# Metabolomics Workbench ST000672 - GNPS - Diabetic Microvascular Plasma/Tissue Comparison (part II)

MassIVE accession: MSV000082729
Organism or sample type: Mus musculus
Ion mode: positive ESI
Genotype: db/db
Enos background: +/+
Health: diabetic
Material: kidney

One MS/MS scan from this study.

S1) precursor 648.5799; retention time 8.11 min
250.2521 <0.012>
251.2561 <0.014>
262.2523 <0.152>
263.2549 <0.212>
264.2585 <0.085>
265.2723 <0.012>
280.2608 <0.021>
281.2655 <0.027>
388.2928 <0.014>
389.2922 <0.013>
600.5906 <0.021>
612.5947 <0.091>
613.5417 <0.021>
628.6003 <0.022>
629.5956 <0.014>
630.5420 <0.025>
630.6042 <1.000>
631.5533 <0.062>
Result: Reads as inorganic or metal-containing ion.
